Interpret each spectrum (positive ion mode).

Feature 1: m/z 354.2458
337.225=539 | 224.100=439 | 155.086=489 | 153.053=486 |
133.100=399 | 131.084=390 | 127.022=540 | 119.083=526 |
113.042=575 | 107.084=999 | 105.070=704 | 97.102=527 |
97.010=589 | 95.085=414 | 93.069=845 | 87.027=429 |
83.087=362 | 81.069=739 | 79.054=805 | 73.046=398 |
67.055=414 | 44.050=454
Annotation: Fragments with one fitting formula: 105.070 C8H9+, 97.102 C7H13+, 95.085 C7H11+, 93.069 C7H9+, 81.069 C6H9+, 79.054 C6H7+, 67.055 C5H7+, 44.050 C2H6N+. Formula: undetermined. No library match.

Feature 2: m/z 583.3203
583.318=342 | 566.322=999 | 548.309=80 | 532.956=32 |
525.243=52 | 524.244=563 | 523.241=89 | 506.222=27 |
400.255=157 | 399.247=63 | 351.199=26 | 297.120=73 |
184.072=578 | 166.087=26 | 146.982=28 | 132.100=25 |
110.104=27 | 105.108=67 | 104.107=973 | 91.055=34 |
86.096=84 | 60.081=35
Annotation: Fragments with one fitting formula: 104.107 C5H14NO+, 86.096 C5H12N+. Formula: undetermined. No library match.

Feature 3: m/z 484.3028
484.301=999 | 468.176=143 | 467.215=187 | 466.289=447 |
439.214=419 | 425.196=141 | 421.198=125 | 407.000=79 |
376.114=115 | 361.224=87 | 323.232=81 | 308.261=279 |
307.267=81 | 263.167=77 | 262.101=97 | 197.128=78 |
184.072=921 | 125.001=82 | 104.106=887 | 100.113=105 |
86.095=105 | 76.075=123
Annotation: Ion formula probably C22H47NO8P+.

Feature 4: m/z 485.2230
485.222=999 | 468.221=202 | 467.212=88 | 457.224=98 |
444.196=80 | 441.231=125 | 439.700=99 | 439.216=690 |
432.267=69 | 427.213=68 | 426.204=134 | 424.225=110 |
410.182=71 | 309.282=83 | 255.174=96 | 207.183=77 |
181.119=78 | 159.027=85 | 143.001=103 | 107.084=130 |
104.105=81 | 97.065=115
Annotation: Mass differences fit H2O to 467.212. Fragments with one fitting formula: 97.065 C6H9O+. Formula: undetermined. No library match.

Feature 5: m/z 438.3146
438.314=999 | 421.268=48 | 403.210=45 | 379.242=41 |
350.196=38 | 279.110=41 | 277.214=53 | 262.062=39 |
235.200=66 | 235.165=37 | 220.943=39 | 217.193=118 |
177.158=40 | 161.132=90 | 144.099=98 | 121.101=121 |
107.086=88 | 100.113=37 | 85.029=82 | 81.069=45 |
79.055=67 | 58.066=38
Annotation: Mass differences fit C3H9N to 379.242. Fragments with one fitting formula: 161.132 C12H17+, 121.101 C9H13+, 107.086 C8H11+, 85.029 C4H5O2+, 81.069 C6H9+. Formula: undetermined. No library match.

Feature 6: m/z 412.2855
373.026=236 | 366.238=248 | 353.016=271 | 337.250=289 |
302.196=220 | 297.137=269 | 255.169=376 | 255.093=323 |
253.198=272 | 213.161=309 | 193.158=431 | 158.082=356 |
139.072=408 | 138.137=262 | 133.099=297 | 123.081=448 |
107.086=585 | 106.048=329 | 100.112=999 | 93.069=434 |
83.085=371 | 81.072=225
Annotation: Fragments with one fitting formula: 158.082 C7H12NO3+, 123.081 C8H11O+, 100.112 C6H14N+, 83.085 C6H11+. Formula: undetermined. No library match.

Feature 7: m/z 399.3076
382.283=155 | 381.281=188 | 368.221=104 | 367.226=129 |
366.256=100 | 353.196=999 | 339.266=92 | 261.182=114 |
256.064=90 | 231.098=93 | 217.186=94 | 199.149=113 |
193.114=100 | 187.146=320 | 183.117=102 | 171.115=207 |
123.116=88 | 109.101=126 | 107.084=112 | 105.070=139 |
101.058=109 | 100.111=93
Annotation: Mass differences fit NH3 to 382.283. Fragments with one fitting formula: 123.116 C9H15+, 109.101 C8H13+, 105.070 C8H9+, 100.111 C6H14N+. Formula: undetermined. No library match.

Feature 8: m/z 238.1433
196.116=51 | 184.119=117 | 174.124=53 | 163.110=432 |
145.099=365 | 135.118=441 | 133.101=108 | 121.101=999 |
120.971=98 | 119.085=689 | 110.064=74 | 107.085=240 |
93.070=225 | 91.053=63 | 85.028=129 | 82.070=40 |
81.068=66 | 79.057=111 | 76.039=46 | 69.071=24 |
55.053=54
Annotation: Ion formula probably C13H20NO3+. This spectrum alone may not be enough to confirm it.
Peak assignments: m/z 76.039 C2H6NO2+ | m/z 85.028 C4H5O2+ | m/z 91.053 C7H7+ | m/z 93.070 C7H9+ | m/z 107.085 C8H11+ | m/z 119.085 C9H11+ | m/z 121.101 C9H13+ | m/z 133.101 C10H13+

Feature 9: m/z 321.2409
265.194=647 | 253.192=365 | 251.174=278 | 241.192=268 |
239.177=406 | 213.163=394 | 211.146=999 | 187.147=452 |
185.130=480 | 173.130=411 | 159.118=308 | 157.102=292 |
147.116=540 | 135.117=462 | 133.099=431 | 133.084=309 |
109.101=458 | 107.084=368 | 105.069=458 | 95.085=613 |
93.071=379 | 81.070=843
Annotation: The ion is C20H33O3+.

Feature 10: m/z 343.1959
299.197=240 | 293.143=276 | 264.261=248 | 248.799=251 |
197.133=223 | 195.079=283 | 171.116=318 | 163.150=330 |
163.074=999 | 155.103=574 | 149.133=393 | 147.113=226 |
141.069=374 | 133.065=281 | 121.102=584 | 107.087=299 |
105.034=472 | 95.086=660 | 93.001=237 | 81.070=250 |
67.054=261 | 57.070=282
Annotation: Fragments with one fitting formula: 149.133 C11H17+, 147.113 C6H15N2O2+, 95.086 C7H11+, 81.070 C6H9+, 67.054 C5H7+, 57.070 C4H9+. Formula: undetermined. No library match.

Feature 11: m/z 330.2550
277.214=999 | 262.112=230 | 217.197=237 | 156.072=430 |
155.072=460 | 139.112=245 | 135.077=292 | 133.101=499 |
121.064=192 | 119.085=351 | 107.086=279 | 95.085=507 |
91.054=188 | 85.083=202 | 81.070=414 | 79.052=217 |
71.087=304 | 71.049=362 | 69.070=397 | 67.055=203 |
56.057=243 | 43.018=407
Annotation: Fragments with one fitting formula: 139.112 C9H15O+, 133.101 C10H13+, 119.085 C9H11+, 95.085 C7H11+, 91.054 C7H7+, 81.070 C6H9+, 71.049 C4H7O+, 69.070 C5H9+, 67.055 C5H7+, 43.018 C2H3O+. Formula: undetermined. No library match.

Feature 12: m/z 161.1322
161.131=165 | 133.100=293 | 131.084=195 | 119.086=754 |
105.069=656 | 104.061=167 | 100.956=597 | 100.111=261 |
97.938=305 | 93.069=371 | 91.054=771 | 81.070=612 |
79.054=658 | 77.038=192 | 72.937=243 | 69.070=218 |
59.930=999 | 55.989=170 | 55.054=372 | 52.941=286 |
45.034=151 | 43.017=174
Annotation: Ion formula probably C12H17+.
Peak assignments: m/z 55.054 C4H7+ | m/z 69.070 C5H9+ | m/z 77.038 C6H5+ | m/z 79.054 C6H7+ | m/z 81.070 C6H9+ | m/z 91.054 C7H7+ | m/z 93.069 C7H9+ | m/z 104.061 C8H8+• | m/z 105.069 C8H9+ | m/z 119.086 C9H11+ | m/z 133.100 C10H13+ | m/z 161.131 precursor

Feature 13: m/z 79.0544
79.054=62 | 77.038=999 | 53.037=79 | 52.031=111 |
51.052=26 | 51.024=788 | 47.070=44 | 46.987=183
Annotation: Ion formula probably C6H7+.

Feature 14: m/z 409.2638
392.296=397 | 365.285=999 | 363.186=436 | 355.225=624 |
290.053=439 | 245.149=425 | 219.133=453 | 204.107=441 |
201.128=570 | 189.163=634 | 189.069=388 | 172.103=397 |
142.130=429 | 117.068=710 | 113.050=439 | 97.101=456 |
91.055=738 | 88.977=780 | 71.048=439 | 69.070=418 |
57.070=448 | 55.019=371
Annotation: Fragments with one fitting formula: 97.101 C7H13+, 91.055 C7H7+, 69.070 C5H9+, 57.070 C4H9+. Formula: undetermined. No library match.

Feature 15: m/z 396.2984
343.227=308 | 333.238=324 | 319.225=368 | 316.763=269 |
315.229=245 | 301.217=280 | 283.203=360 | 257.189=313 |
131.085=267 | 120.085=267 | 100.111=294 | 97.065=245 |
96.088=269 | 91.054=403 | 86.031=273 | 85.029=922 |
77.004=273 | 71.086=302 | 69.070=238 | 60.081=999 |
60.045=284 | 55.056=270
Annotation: Fragments with one fitting formula: 131.085 C10H11+, 100.111 C6H14N+, 97.065 C6H9O+, 91.054 C7H7+, 85.029 C4H5O2+, 71.086 C5H11+, 69.070 C5H9+, 60.081 C3H10N+, 60.045 C2H6NO+. Formula: undetermined. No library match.

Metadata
Species: Homo sapiens
Mass spectrometer: 6545 Q-TOF LC/MS
Study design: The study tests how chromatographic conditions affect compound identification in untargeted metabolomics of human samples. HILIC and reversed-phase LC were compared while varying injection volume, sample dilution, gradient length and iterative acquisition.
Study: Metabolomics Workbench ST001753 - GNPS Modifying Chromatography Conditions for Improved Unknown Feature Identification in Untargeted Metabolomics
